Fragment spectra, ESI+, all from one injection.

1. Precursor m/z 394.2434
mz:83.0505 ab:9 <C5H7O+>
mz:88.0762 ab:100 <C4H10NO+>
mz:89.0612 ab:13 <C4H9O2+>
mz:99.0445 ab:91 <C5H7O2+>
mz:103.0769 ab:19 <C5H11O2+>
mz:111.0445 ab:18 <C6H7O2+>
mz:155.0702 ab:76
mz:156.0758 ab:23
mz:172.0986 ab:9 <C8H14NO3+>
mz:173.0808 ab:48
mz:174.0869 ab:9
mz:217.1071 ab:23 <C10H17O5+>
mz:233.0958 ab:8
mz:261.1328 ab:15 <C12H21O6+>
mz:262.1224 ab:9
mz:280.1343 ab:23
mz:349.1860 ab:21 <C16H29O8+>
mz:394.2454 ab:32 <C18H36NO8+ precursor>
Annotation: Tentative composition C18H36NO8+. This scan alone may not settle the call. Confidence 0.76. RT = 3.2 min

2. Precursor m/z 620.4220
mz:87.0455 ab:5 <C4H7O2+>
mz:89.0602 ab:16 <C4H9O2+>
mz:101.0611 ab:3
mz:103.0758 ab:100 <C5H11O2+>
mz:104.0802 ab:6
mz:117.0928 ab:3
mz:123.0936 ab:3
mz:128.0707 ab:10
mz:133.0859 ab:11
mz:147.1015 ab:42 <C7H15O3+>
mz:149.0729 ab:4
mz:193.0999 ab:6 <C15H13+>
mz:620.4216 ab:43 <C28H62NO13+ precursor>
Annotation: C28H62NO13+; most likely C28H58O13 as [M+NH4]+. No structure assigned. Confidence 0.78. RT = 3.2 min.
Structure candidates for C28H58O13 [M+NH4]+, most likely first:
- COCCOCCOCCOCCOCCOCCOCCOCCOCCOCCOCCOCCOC(C)C (30%)
- CCCOCCOCCOCCOCCOCCOCCOCCOCCOCCOCCOCCOCCOC (13%)
- CCOCCOCCOCCOCCOCCOCCOCCOCCOCCOCCOCCOCCOCC (5%)
- something else (52%)

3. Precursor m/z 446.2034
mz:89.0602 ab:25
mz:103.0757 ab:17 <C5H11O2+>
mz:107.0707 ab:9 <C4H11O3+>
mz:123.0918 ab:43 <C7H11N2+>
mz:133.0860 ab:13
mz:147.1037 ab:6
mz:149.0710 ab:100 <C8H9N2O+>
mz:150.0745 ab:12
mz:166.0999 ab:18
mz:192.0772 ab:7 <C9H10N3O2+>
mz:193.0974 ab:16 <C10H13N2O2+>
mz:219.0762 ab:10 <C11H11N2O3+>
mz:255.1337 ab:15 <C12H19N2O4+>
mz:273.0644 ab:5
mz:297.1349 ab:6
mz:323.1138 ab:11
mz:429.1859 ab:6
mz:431.1507 ab:8
Annotation: C21H28N5O6+; most likely C21H27N5O6 as [M+H]+. No structure assigned. Confidence 0.83. RT = 3.2 min

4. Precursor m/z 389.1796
mz:83.0497 ab:10 <C5H7O+>
mz:89.0602 ab:3
mz:101.0600 ab:4
mz:111.0443 ab:18 <C6H7O2+>
mz:127.0754 ab:6 <C7H11O2+>
mz:129.0547 ab:6 <C6H9O3+>
mz:149.0233 ab:14 <C8H5O3+>
mz:155.0702 ab:100
mz:156.0736 ab:10
mz:173.0808 ab:33
mz:174.0842 ab:4
mz:217.1069 ab:14 <C10H17O5+>
mz:261.1329 ab:4
mz:345.1542 ab:5 <C16H25O8+>
mz:389.1774 ab:24 <C18H29O9+ precursor>
Annotation: [M+H]+ of C18H28O9; best candidate, uncertain: 1,4,7,14,17-pentaoxacyclotricosane-8,13,18,23-tetrone, O=C1CCCCC(=O)OCCOC(=O)CCCCC(=O)OCCOCCO1. Confidence 0.65. RT = 3.2 min.
Structure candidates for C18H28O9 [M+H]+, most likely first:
- 1,4,7,14,17-pentaoxacyclotricosane-8,13,18,23-tetrone, O=C1CCCCC(=O)OCCOC(=O)CCCCC(=O)OCCOCCO1 (65%)
- something else (35%)

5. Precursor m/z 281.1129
mz:89.0602 ab:29 <C4H9O2+>
mz:107.0706 ab:27 <C4H11O3+>
mz:121.0762 ab:3
mz:147.0553 ab:10 <C8H7N2O+>
mz:149.0710 ab:7 <C8H9N2O+>
mz:175.0501 ab:16 <C9H7N2O2+>
mz:181.0622 ab:8 <C8H9N2O3+>
mz:193.0609 ab:6 <C9H9N2O3+>
mz:193.0972 ab:31 <C10H13N2O2+>
mz:219.0763 ab:100 <C11H11N2O3+>
mz:220.0797 ab:16
mz:237.0867 ab:38 <C11H13N2O4+>
mz:238.0904 ab:6
Annotation: Tentative composition C13H17N2O5+. This scan alone may not settle the call. Confidence 0.78. RT = 3.2 min.
Structure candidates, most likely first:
- Cc1ccc(NC(=O)OCCO)cc1NC(=O)OCCO as [M+H-H2O]+ (24%)
- C=COC(=O)Nc1cc(NC(=O)OCCO)ccc1C as [M+H]+ (in silico) (3%)
- something else (73%)

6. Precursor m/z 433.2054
mz:83.0497 ab:7 <C5H7O+>
mz:111.0443 ab:15 <C6H7O2+>
mz:127.0754 ab:5 <C7H11O2+>
mz:129.0547 ab:4 <C6H9O3+>
mz:155.0702 ab:100
mz:156.0736 ab:10
mz:173.0808 ab:22
mz:217.1069 ab:15 <C10H17O5+>
mz:389.1803 ab:8 <C18H29O9+>
mz:433.2049 ab:22 <C20H33O10+ precursor>
Annotation: [M+H]+ of C20H32O10; best candidate, uncertain: 1,4,7,14,17,20-hexaoxacyclohexacosane-8,13,21,26-tetrone, O=C1CCCCC(=O)OCCOCCOC(=O)CCCCC(=O)OCCOCCO1. Confidence 0.67. RT = 3.2 min.
Structure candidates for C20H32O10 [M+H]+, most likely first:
- 1,4,7,14,17,20-hexaoxacyclohexacosane-8,13,21,26-tetrone, O=C1CCCCC(=O)OCCOCCOC(=O)CCCCC(=O)OCCOCCO1 (67%)
- something else (33%)

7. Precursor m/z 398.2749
mz:85.0653 ab:20 <C5H9O+>
mz:87.0446 ab:39 <C4H7O2+>
mz:89.0602 ab:22 <C4H9O2+>
mz:103.0757 ab:100 <C5H11O2+>
mz:104.0790 ab:6
mz:117.0912 ab:5 <C6H13O2+>
mz:129.0911 ab:27 <C7H13O2+>
mz:133.0860 ab:15
mz:147.1015 ab:34 <C7H15O3+>
mz:173.1172 ab:12 <C9H17O3+>
mz:177.1119 ab:3
mz:398.2745 ab:14 <C18H40NO8+ precursor>
Annotation: [M+NH4]+ of C18H36O8; best candidate, uncertain: C=CCOCCOCCOCCOCCOCCOCCOCCOC. Confidence 0.69. RT = 3.2 min.
Structure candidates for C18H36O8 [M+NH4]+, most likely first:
- C=CCOCCOCCOCCOCCOCCOCCOCCOC (69%)
- something else (31%)

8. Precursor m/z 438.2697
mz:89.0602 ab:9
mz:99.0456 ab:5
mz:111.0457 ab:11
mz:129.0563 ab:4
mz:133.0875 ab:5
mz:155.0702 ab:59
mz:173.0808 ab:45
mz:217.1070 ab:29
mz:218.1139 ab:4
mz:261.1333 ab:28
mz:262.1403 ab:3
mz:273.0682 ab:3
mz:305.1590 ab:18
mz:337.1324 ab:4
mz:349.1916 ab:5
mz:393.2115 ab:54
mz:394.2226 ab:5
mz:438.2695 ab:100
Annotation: Mass differences fit C2H7N to 393.2115. Low-mass fragments fit 111.0457 C6H7O2+, 99.0456 C5H7O2+, 89.0602 C4H9O2+. Often a marker: 89.0602 (polyethylene glycol unit); isomers are possible. Tentative formulas, best first: C20H40NO9+ 0.37. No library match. RT = 3.2 min

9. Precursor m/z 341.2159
mz:87.0445 ab:4 <C4H7O2+>
mz:89.0602 ab:64 <C4H9O2+>
mz:90.0635 ab:3
mz:103.0758 ab:100 <C5H11O2+>
mz:104.0791 ab:6
mz:123.0918 ab:12
mz:133.0860 ab:34
mz:147.1015 ab:23 <C7H15O3+>
mz:149.0710 ab:8
mz:177.1126 ab:7 <C8H17O4+>
mz:243.0707 ab:17
Annotation: Tentatively COCCOCCOCCOCCOCCOCCOCCO or a related isomer (C15H32O8, [M+H]+). Class: Organooxygen compounds. Confidence 0.52. RT = 3.2 min.
Structure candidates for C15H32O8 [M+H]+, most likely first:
- COCCOCCOCCOCCOCCOCCOCCO (49%)
- something else (51%)

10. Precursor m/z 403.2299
mz:361.1830 ab:11 <C15H30NaO8+>
mz:362.1867 ab:2
mz:403.2303 ab:100 <C18H36NaO8+ precursor>
Annotation: C18H36NaO8+; most likely C18H36O8 as [M+Na]+. No structure assigned. Class: Organooxygen compounds. This ion alone may not settle the call. Confidence 0.90. RT = 3.2 min

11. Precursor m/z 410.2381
mz:83.0497 ab:5 <C5H7O+>
mz:89.0602 ab:13 <C4H9O2+>
mz:111.0443 ab:19 <C6H7O2+>
mz:133.0860 ab:6
mz:137.0598 ab:5 <C8H9O2+>
mz:155.0702 ab:100
mz:156.0736 ab:10
mz:173.0808 ab:76
mz:174.0842 ab:7
mz:217.1069 ab:38 <C10H17O5+>
mz:218.1104 ab:5
mz:261.1331 ab:38 <C12H21O6+>
mz:262.1367 ab:6
mz:305.1591 ab:19 <C14H25O7+>
mz:349.1854 ab:5 <C16H29O8+>
mz:393.2116 ab:46 <C18H33O9+>
mz:394.2151 ab:13
mz:410.2382 ab:15 <C18H36NO9+ precursor>
Annotation: C18H36NO9+; most likely C18H32O9 as [M+NH4]+. No structure assigned. Confidence 0.89. RT = 3.3 min.
Structure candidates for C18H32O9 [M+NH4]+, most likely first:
- O=C1CCCCC(=O)OCCOCCOCCOCCOCCOCCO1 (in silico) (12%)
- something else (88%)

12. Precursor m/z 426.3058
mz:85.0653 ab:9 <C5H9O+>
mz:87.0446 ab:18 <C4H7O2+>
mz:89.0603 ab:19 <C4H9O2+>
mz:103.0757 ab:53 <C5H11O2+>
mz:111.0455 ab:5 <C6H7O2+>
mz:129.0911 ab:18 <C7H13O2+>
mz:133.0862 ab:11
mz:147.1014 ab:25 <C7H15O3+>
mz:155.0704 ab:13
mz:156.0752 ab:4
mz:173.0810 ab:10
mz:173.1198 ab:10
mz:174.0864 ab:4
mz:177.1150 ab:3
mz:187.0965 ab:15 <C9H15O4+>
mz:188.1003 ab:6
mz:381.2520 ab:3 <C18H37O8+>
mz:426.3058 ab:100 <C20H44NO8+ precursor>
Annotation: Tentative composition C20H44NO8+. This ion alone may not settle the call. Confidence 0.67. RT = 3.3 min

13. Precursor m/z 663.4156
mz:89.0602 ab:10 <C4H9O2+>
mz:103.0757 ab:100 <C5H11O2+>
mz:104.0790 ab:5
mz:117.0912 ab:5 <C6H13O2+>
mz:133.0859 ab:5
mz:147.1015 ab:28 <C7H15O3+>
Annotation: [M+H]+ of C30H62O15; best candidate, uncertain: COCCOCCOCCOCCOCCOCCOCCOCCOCCOCCOCCOCCOCCOCCOC. Confidence 0.61. RT = 3.3 min.
Structure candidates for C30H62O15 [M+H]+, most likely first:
- COCCOCCOCCOCCOCCOCCOCCOCCOCCOCCOCCOCCOCCOCCOC (61%)
- something else (39%)

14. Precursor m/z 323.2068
mz:87.0445 ab:9 <C4H7O2+>
mz:89.0602 ab:17 <C4H9O2+>
mz:101.0601 ab:6 <C5H9O2+>
mz:103.0757 ab:100 <C5H11O2+>
mz:104.0802 ab:6
mz:111.0443 ab:28 <C6H7O2+>
mz:117.0912 ab:6 <C6H13O2+>
mz:129.0548 ab:8 <C6H9O3+>
mz:147.1036 ab:11
mz:149.0710 ab:6
mz:155.0702 ab:47
mz:156.0736 ab:7
mz:173.0808 ab:56
mz:174.0842 ab:6
mz:199.0964 ab:6
mz:217.1069 ab:87
mz:218.1104 ab:13
mz:261.1330 ab:12 <C12H21O6+>
Annotation: C15H31O7+; most likely C15H30O7 as [M+H]+. No structure assigned. Confidence 0.87. RT = 3.3 min

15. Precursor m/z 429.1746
mz:87.0446 ab:6 <C4H7O2+>
mz:89.0602 ab:30 <C4H9O2+>
mz:103.0757 ab:100 <C5H11O2+>
mz:107.0706 ab:5 <C4H11O3+>
mz:133.0860 ab:14
mz:147.1015 ab:45 <C7H15O3+>
mz:149.0709 ab:24
mz:155.0702 ab:5
mz:165.1120 ab:4 <C7H17O4+>
mz:193.0971 ab:11
mz:209.1384 ab:6 <C9H21O5+>
mz:219.0763 ab:29
mz:239.1487 ab:6 <C10H23O6+>
mz:257.0994 ab:38 <C10H18NaO6+>
mz:258.1031 ab:6
mz:283.1149 ab:11 <C12H20NaO6+>
mz:323.1133 ab:5
mz:429.1730 ab:91 <C18H30NaO10+ precursor>
Annotation: C18H30NaO10+; most likely C18H30O10 as [M+Na]+. No structure assigned. Class: Carboxylic acids and derivatives. This scan alone may not settle the call. Confidence 0.90. RT = 3.3 min.
Structure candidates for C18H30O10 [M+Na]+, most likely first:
- O=C(O)CCCCC(=O)OCCOCCOCCOC(=O)CCCCC(=O)O (34%)
- something else (66%)

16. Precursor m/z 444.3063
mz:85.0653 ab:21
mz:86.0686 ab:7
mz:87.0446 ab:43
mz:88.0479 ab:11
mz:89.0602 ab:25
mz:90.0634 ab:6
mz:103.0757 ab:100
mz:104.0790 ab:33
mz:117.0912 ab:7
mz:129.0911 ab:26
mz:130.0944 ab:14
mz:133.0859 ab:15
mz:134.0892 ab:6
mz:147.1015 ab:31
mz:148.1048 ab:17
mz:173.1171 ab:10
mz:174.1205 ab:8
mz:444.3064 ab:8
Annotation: Low-mass fragments fit 89.0602 C4H9O2+, 87.0446 C4H7O2+. Often a marker: 89.0602 (polyethylene glycol unit); isomers are possible. No formula scored well. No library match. RT = 3.3 min

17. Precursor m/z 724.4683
mz:89.0602 ab:10 <C4H9O2+>
mz:103.0757 ab:100 <C5H11O2+>
mz:104.0790 ab:6
mz:117.0911 ab:6 <C6H13O2+>
mz:133.0860 ab:6
mz:147.1015 ab:33 <C7H15O3+>
mz:724.4686 ab:7 <C32H70NO16+ precursor>
Annotation: [M+NH4]+ of C32H66O16; best candidate, uncertain: COCCOCCOCCOCCOCCOCCOCCOCCOCCOCCOCCOCCOCCOCCOCCOC. Confidence 0.67. RT = 3.4 min.
Structure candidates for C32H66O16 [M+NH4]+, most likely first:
- COCCOCCOCCOCCOCCOCCOCCOCCOCCOCCOCCOCCOCCOCCOCCOC (67%)
- something else (33%)

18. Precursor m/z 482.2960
mz:83.0497 ab:9 <C5H7O+>
mz:89.0602 ab:22 <C4H9O2+>
mz:99.0445 ab:26 <C5H7O2+>
mz:111.0443 ab:23 <C6H7O2+>
mz:127.0755 ab:6 <C7H11O2+>
mz:129.0547 ab:8 <C6H9O3+>
mz:133.0859 ab:9
mz:137.0597 ab:7 <C8H9O2+>
mz:155.0702 ab:100
mz:156.0736 ab:18
mz:173.0808 ab:58
mz:174.0842 ab:10
mz:217.1069 ab:28 <C10H17O5+>
mz:261.1331 ab:25 <C12H21O6+>
mz:273.0966 ab:8
mz:305.1593 ab:9 <C14H25O7+>
mz:437.2382 ab:16 <C20H37O10+>
mz:482.2960 ab:45 <C22H44NO10+ precursor>
Annotation: Tentative composition C22H44NO10+. Confidence 0.60. RT = 3.4 min

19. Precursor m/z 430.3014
mz:89.0602 ab:10 <C4H9O2+>
mz:103.0758 ab:100 <C5H11O2+>
mz:104.0791 ab:8
mz:117.0913 ab:3
mz:133.0860 ab:5
mz:147.1016 ab:47 <C7H15O3+>
mz:148.1049 ab:5
mz:155.0703 ab:6
mz:219.0762 ab:5
mz:341.2169 ab:3
Annotation: Tentative composition C19H44NO9+. Confidence 0.75. RT = 3.4 min

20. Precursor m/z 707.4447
mz:87.0455 ab:3
mz:89.0602 ab:12 <C4H9O2+>
mz:103.0757 ab:100 <C5H11O2+>
mz:104.0791 ab:6
mz:117.0912 ab:6 <C6H13O2+>
mz:133.0860 ab:7
mz:147.1015 ab:29 <C7H15O3+>
Annotation: Tentative composition C32H67O16+. Confidence 0.64. RT = 3.4 min.
Structure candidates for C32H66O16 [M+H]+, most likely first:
- COCCOCCOCCOCCOCCOCCOCCOCCOCCOCCOCCOCCOCCOCCOCCOC (46%)
- something else (54%)

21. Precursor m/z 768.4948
mz:87.0445 ab:4
mz:89.0602 ab:11 <C4H9O2+>
mz:103.0757 ab:100 <C5H11O2+>
mz:104.0790 ab:5
mz:117.0912 ab:6 <C6H13O2+>
mz:133.0860 ab:7
mz:147.1015 ab:32 <C7H15O3+>
mz:768.4943 ab:7 <C34H74NO17+ precursor>
Annotation: [M+NH4]+ of C34H70O17; best candidate, uncertain: COCCOCCOCCOCCOCCOCCOCCOCCOCCOCCOCCOCCOCCOCCOCCOCCOC. Class: Organooxygen compounds. Confidence 0.64. RT = 3.4 min.
Structure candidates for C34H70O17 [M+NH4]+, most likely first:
- COCCOCCOCCOCCOCCOCCOCCOCCOCCOCCOCCOCCOCCOCCOCCOCCOC (64%)
- something else (36%)

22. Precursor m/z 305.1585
mz:83.0498 ab:11 <C5H7O+>
mz:83.0862 ab:8 <C6H11+>
mz:85.0662 ab:11 <C5H9O+>
mz:87.0446 ab:25 <C4H7O2+>
mz:89.0602 ab:11 <C4H9O2+>
mz:111.0443 ab:19 <C6H7O2+>
mz:123.0919 ab:35
mz:127.0754 ab:8 <C7H11O2+>
mz:129.0547 ab:10 <C6H9O3+>
mz:129.0912 ab:6 <C7H13O2+>
mz:149.0710 ab:21
mz:155.0702 ab:100
mz:156.0736 ab:11
mz:167.1179 ab:10
mz:173.0808 ab:44
mz:175.0890 ab:11
mz:217.1070 ab:16 <C10H17O5+>
mz:305.1602 ab:10 <C14H25O7+ precursor>
Annotation: C14H25O7+; most likely C14H24O7 as [M+H]+. No structure assigned. This scan alone may not settle the call. Confidence 0.78. RT = 3.4 min.
Structure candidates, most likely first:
- 1,4,7,10,13-pentaoxacyclononadecane-14,19-dione, O=C1CCCCC(=O)OCCOCCOCCOCCO1 as [M+H]+ (30%)
- bis[2-(2-hydroxyethoxy)ethyl] hexanedioate, O=C(CCCCC(=O)OCCOCCO)OCCOCCO as [M+H-H2O]+ (7%)
- something else (63%)

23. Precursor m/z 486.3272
mz:85.0654 ab:23 <C5H9O+>
mz:87.0446 ab:47 <C4H7O2+>
mz:89.0602 ab:26 <C4H9O2+>
mz:103.0757 ab:100 <C5H11O2+>
mz:104.0790 ab:6
mz:117.0912 ab:8 <C6H13O2+>
mz:129.0911 ab:28 <C7H13O2+>
mz:133.0860 ab:15
mz:147.1015 ab:32 <C7H15O3+>
mz:148.1049 ab:3
mz:173.1171 ab:13 <C9H17O3+>
mz:177.1120 ab:3
mz:486.3268 ab:14 <C22H48NO10+ precursor>
Annotation: [M+NH4]+ of C22H44O10; best candidate, uncertain: C=CCOCCOCCOCCOCCOCCOCCOCCOCCOCCOC. Confidence 0.61. RT = 3.4 min.
Structure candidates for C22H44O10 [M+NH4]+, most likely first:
- C=CCOCCOCCOCCOCCOCCOCCOCCOCCOCCOC (61%)
- something else (39%)

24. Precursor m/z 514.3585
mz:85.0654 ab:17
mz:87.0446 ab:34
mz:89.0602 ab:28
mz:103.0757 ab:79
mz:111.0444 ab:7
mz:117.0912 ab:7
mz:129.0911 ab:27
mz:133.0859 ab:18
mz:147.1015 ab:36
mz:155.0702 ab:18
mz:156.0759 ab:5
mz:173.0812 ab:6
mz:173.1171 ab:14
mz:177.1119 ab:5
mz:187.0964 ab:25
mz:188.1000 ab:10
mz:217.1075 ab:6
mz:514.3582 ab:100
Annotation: Low-mass fragments fit 89.0602 C4H9O2+, 87.0446 C4H7O2+. Often a marker: 89.0602 (polyethylene glycol unit); isomers are possible. No formula scored well. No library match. RT = 3.4 min

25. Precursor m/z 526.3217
mz:83.0498 ab:5 <C5H7O+>
mz:89.0602 ab:24 <C4H9O2+>
mz:99.0445 ab:24 <C5H7O2+>
mz:103.0756 ab:8 <C5H11O2+>
mz:111.0443 ab:16 <C6H7O2+>
mz:133.0860 ab:16
mz:137.0596 ab:5 <C8H9O2+>
mz:155.0702 ab:87
mz:156.0738 ab:6
mz:173.0808 ab:68
mz:217.1069 ab:35 <C10H17O5+>
mz:261.1331 ab:47 <C12H21O6+>
mz:305.1593 ab:20 <C14H25O7+>
mz:349.1857 ab:10 <C16H29O8+>
mz:393.2129 ab:7 <C18H33O9+>
mz:481.2642 ab:32 <C22H41O11+>
mz:482.2677 ab:6
mz:526.3221 ab:100 <C24H48NO11+ precursor>
Annotation: Tentative composition C24H48NO11+. Confidence 0.53. RT = 3.4 min

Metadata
Organism: Homo sapiens
Mass spectrometer: Q Exactive
Study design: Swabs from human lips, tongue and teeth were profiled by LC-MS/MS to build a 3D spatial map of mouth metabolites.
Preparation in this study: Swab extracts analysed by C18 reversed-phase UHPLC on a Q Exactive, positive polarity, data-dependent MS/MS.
Material: mouth swab
Method: C18 RP-UHPLC, Q Exactive, positive mode
Data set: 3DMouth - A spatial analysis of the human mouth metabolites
Keywords: Human, Swab, Mouth, Teeth
